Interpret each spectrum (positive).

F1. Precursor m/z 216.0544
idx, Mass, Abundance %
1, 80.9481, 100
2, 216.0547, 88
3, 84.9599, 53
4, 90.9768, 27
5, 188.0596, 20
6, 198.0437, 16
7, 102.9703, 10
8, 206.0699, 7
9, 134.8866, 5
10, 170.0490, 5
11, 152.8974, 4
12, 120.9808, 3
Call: Probably not a sample metabolite as such: calcium adduct ion, CaC7H14NO4+. A better scan would help confirm this. RT 1.0 min.

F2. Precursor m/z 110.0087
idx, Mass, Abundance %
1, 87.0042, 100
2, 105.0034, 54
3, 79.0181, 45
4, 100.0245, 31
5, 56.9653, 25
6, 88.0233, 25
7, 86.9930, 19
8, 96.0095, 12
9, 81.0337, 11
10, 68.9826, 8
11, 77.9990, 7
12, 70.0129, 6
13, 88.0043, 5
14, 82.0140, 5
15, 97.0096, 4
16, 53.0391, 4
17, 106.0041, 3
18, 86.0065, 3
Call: Probably not a sample metabolite as such: magnesium adduct ion, MgC3H4NO2+. RT 1.1 min.

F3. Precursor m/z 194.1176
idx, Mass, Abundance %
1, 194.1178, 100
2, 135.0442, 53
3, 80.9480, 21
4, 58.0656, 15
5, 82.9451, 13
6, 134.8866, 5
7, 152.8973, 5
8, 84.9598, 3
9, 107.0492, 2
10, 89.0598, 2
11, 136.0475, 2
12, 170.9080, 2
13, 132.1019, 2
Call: Precursor loses C3H9N to 135.0442. Ion C11H16NO2+, likely [M+H]+ of C11H15NO2; structure open. A better scan would help confirm this. RT 1.1 min.

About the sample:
Source given for the study: environmental samples
MS platform: Q Exactive
Preparation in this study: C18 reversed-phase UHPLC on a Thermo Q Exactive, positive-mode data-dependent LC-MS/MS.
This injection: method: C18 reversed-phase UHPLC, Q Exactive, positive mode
Study: EMP 500 Metabolomics
